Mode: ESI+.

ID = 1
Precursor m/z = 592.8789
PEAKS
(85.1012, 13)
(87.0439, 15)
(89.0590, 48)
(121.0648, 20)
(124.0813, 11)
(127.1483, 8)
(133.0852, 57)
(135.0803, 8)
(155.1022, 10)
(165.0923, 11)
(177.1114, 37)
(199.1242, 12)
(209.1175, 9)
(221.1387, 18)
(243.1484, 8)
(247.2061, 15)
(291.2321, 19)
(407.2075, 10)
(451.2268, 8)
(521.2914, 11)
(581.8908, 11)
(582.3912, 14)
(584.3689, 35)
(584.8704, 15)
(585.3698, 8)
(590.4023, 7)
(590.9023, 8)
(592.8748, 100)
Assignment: By mass alone: 135.0803 C9H11O+, 127.1483 C9H19+, 121.0648 C8H9O+, 89.0590 C4H9O2+, 87.0439 C4H7O2+, 85.1012 C6H13+. Possible markers: 89.0590 (polyethylene glycol unit). Retention 372 s.

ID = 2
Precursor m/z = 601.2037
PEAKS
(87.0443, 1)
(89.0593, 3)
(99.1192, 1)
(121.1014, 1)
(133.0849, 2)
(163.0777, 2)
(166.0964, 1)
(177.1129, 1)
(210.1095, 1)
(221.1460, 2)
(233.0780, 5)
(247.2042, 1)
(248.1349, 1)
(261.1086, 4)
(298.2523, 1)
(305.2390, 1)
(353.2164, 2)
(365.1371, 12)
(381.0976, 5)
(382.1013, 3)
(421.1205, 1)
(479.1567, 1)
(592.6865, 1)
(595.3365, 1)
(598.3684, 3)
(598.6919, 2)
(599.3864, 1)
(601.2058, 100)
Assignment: Tentative composition C32H34NaO10+. Retention 377 s.
Peak assignments: 601.2058: C32H34NaO10+ (precursor); 382.1013: C19H19NaO7+•; 381.0976: C21H17O7+; 261.1086: C13H18NaO4+; 233.0780: C11H14NaO4+; 177.1129: C8H17O4+; 133.0849: C6H13O3+; 121.1014: C9H13+; 89.0593: C4H9O2+; 87.0443: C4H7O2+

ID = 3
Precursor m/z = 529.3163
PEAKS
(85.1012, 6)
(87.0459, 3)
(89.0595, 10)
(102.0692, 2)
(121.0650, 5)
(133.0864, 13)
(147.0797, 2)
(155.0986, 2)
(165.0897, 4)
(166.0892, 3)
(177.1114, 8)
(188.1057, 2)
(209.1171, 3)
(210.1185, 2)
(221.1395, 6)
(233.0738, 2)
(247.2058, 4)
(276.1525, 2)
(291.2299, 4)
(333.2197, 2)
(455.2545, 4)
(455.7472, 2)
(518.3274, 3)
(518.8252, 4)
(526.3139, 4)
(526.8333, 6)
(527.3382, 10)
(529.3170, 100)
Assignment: Tentative composition C31H45O7+. This scan alone may not settle the call. Retention 374 s.

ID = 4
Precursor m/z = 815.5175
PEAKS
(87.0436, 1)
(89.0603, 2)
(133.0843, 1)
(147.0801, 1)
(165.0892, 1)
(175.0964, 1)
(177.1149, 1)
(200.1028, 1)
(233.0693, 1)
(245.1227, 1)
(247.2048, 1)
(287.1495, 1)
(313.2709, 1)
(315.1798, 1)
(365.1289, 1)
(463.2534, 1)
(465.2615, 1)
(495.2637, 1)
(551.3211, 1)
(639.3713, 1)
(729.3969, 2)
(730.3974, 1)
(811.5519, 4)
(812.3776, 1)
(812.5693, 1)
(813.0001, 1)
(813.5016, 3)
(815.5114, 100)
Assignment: Tentative composition C41H76NaO14+. This ion alone may not settle the call. Retention 376 s.

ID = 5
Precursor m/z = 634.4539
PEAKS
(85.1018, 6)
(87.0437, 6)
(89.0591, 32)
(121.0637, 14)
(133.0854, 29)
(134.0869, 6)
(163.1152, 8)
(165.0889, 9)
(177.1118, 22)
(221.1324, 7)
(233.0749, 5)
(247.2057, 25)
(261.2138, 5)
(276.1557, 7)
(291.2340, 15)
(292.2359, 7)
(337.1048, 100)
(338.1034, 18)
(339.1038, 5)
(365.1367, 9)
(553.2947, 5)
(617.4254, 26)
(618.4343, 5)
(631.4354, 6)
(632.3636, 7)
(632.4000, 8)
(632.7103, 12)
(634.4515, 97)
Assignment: Tentative composition C33H64NO10+. This scan alone may not settle the call. Retention 379 s.
Peak assignments: 634.4515: C33H64NO10+ (precursor); 617.4254: C33H61O10+ (NH3 lost); 247.2057: C17H27O+; 221.1324: C17H17+; 177.1118: C8H17O4+; 133.0854: C6H13O3+; 121.0637: C8H9O+; 89.0591: C4H9O2+; 87.0437: C4H7O2+; 85.1018: C6H13+

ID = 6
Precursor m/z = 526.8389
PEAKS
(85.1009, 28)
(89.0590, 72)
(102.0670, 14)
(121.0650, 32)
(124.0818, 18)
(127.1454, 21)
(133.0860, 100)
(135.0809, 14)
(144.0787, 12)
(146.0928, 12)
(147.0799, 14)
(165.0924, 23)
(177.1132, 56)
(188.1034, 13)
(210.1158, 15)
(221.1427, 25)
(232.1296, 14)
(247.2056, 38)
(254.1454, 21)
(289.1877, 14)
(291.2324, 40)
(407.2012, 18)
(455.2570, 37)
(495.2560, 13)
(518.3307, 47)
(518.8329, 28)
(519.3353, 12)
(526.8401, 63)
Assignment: By mass alone: 135.0809 C9H11O+, 133.0860 C6H13O3+, 121.0650 C8H9O+, 89.0590 C4H9O2+, 85.1009 C6H13+. Possible markers: 133.0860 (polyethylene glycol unit), 89.0590 (polyethylene glycol unit). Retention 374 s.

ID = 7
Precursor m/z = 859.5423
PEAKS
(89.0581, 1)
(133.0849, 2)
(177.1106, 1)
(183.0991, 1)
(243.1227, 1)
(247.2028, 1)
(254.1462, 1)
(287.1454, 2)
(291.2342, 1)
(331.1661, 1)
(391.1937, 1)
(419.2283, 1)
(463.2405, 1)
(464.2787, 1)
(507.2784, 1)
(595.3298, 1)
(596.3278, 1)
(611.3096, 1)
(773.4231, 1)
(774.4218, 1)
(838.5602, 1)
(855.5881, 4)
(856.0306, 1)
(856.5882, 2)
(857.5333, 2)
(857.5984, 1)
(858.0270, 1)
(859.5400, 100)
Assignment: Tentative composition C43H80NaO15+. This scan alone may not settle the call. Retention 375 s.

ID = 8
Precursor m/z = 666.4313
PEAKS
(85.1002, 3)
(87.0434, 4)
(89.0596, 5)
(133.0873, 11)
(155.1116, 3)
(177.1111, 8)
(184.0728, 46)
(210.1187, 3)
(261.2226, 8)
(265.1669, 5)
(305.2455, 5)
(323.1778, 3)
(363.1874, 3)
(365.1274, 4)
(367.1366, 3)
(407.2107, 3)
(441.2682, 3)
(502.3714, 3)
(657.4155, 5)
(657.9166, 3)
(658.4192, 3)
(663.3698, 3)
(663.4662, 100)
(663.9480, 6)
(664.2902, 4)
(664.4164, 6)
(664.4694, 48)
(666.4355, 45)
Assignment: Composition C33H65NO10P+; not identified further. This scan alone may not settle the call. Some main peaks are unassigned, so the spectrum may be mixed. Retention 380 s.

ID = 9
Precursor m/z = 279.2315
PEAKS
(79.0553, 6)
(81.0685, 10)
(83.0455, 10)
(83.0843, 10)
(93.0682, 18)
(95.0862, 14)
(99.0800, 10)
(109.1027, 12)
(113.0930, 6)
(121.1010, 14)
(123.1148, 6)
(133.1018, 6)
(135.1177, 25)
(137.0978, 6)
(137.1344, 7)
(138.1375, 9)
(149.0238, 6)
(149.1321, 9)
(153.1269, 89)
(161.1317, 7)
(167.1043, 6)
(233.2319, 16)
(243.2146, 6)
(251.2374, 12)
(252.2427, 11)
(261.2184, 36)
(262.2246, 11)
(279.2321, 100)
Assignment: Composition C18H31O2+; not identified further. This scan alone may not settle the call. Retention 378 s.

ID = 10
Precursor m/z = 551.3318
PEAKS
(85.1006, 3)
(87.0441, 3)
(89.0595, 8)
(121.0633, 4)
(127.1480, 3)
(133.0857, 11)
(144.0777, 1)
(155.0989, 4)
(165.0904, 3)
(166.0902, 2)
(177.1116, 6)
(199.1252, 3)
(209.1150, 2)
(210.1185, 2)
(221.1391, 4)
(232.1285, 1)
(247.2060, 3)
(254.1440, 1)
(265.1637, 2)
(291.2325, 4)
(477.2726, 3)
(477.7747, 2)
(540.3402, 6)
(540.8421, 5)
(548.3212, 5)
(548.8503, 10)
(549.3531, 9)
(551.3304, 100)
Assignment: By mass alone: 127.1480 C9H19+, 89.0595 C4H9O2+, 87.0441 C4H7O2+, 85.1006 C6H13+. Possible markers: 89.0595 (polyethylene glycol unit). Retention 373 s.

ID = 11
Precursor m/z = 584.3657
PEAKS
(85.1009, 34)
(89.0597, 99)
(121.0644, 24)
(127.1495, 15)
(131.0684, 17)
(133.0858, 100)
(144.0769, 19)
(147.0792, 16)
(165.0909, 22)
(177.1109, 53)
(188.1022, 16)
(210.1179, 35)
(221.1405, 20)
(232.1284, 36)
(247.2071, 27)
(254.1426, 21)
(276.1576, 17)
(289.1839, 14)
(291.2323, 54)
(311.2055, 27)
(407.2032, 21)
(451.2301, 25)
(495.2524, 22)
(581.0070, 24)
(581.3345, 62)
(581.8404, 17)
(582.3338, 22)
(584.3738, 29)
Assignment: By mass alone: 89.0597 C4H9O2+, 85.1009 C6H13+. Possible markers: 89.0597 (polyethylene glycol unit). Retention 372 s.

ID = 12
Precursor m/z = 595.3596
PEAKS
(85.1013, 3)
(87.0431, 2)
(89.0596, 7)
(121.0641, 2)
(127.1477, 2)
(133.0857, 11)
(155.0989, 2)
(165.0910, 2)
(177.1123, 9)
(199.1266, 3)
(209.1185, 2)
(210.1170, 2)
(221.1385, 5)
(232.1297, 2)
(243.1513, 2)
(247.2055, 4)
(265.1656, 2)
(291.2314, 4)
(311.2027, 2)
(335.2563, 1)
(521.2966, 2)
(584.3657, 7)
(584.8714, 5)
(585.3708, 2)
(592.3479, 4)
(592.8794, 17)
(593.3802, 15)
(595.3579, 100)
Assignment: By mass alone: 127.1477 C9H19+, 89.0596 C4H9O2+, 87.0431 C4H7O2+, 85.1013 C6H13+. Possible markers: 89.0596 (polyethylene glycol unit). Retention 372 s.

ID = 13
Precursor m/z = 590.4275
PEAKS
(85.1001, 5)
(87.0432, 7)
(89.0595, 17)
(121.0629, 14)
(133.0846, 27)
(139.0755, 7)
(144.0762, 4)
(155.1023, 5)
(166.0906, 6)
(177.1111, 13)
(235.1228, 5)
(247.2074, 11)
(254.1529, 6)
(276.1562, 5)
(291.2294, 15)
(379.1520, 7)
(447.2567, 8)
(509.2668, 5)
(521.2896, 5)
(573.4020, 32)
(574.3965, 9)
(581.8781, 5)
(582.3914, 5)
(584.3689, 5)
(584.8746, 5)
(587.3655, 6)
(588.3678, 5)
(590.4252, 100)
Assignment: Tentative composition C31H60NO9+. Retention 379 s.

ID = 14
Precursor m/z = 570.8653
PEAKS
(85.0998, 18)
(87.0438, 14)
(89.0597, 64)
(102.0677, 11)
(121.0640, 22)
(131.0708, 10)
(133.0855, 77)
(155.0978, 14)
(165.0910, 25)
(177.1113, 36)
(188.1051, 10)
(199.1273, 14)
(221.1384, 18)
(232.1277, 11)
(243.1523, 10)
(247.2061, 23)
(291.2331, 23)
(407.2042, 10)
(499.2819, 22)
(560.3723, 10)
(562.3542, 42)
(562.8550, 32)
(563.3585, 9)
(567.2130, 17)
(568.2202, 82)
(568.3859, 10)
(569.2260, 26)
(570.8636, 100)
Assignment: By mass alone: 131.0708 C6H11O3+, 89.0597 C4H9O2+, 87.0438 C4H7O2+. Possible markers: 89.0597 (polyethylene glycol unit). Retention 373 s.

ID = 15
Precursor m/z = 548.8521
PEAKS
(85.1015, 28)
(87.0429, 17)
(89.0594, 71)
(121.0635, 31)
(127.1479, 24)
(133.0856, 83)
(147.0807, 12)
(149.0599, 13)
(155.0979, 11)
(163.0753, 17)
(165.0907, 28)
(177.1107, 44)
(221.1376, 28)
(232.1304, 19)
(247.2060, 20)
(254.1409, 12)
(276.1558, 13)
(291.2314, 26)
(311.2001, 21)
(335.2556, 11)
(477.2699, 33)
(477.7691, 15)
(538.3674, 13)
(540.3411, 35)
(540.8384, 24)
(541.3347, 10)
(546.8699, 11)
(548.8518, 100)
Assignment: By mass alone: 127.1479 C9H19+, 89.0594 C4H9O2+, 85.1015 C6H13+. Possible markers: 89.0594 (polyethylene glycol unit). Retention 373 s.

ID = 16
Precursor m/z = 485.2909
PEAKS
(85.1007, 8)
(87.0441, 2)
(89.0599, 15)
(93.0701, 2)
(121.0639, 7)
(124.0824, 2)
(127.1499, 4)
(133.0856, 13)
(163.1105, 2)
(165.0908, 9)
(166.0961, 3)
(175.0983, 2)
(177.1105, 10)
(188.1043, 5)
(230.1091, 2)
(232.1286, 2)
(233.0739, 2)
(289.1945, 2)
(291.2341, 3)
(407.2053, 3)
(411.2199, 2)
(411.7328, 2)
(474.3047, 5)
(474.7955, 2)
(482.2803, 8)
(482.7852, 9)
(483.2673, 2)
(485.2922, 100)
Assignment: By mass alone: 93.0701 C7H9+, 89.0599 C4H9O2+, 87.0441 C4H7O2+, 85.1007 C6H13+. Possible markers: 89.0599 (polyethylene glycol unit). Retention 375 s.

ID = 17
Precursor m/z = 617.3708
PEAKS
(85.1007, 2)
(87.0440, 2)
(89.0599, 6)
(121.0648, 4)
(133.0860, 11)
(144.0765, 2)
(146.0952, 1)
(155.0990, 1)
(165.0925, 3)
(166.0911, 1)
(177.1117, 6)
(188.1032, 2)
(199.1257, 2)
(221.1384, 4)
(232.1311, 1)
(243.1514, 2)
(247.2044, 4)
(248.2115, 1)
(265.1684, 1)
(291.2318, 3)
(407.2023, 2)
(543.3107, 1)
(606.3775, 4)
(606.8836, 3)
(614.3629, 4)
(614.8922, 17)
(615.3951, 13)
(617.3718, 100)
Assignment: By mass alone: 144.0765 C5H10N3O2+, 133.0860 C6H13O3+, 121.0648 C8H9O+, 89.0599 C4H9O2+, 87.0440 C4H7O2+, 85.1007 C6H13+. Possible markers: 133.0860 (polyethylene glycol unit), 89.0599 (polyethylene glycol unit). Retention 372 s.

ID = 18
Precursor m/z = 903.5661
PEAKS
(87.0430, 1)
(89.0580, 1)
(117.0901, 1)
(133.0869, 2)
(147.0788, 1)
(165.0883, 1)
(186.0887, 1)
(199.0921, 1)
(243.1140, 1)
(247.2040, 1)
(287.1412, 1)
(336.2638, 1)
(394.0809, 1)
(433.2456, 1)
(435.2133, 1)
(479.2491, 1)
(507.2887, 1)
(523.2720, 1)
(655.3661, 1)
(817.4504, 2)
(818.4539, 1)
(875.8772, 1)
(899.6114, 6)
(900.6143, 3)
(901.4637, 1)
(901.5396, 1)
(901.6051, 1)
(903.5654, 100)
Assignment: Tentative composition C45H84NaO16+. This ion alone may not settle the call. Retention 375 s.

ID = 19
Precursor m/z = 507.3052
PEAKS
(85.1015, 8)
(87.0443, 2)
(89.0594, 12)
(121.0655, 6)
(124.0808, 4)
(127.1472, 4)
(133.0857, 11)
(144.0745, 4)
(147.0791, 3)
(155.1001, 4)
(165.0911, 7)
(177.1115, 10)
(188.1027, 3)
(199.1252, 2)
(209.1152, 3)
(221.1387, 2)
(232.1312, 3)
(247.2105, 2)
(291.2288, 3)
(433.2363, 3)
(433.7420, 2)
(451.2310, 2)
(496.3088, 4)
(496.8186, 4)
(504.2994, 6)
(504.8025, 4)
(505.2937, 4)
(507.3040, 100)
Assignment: By mass alone: 127.1472 C9H19+, 121.0655 C8H9O+, 89.0594 C4H9O2+, 87.0443 C4H7O2+, 85.1015 C6H13+. Possible markers: 89.0594 (polyethylene glycol unit). Retention 374 s.

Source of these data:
Source: Homo sapiens
Mass spectrometer: maXis
Preparation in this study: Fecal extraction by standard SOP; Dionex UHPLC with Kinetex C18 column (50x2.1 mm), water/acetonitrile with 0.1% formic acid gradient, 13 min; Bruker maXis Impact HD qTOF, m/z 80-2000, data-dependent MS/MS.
Material: feces
Project: Danone fermentation study
Keywords: fecal, fermentation, fermented foods
Repository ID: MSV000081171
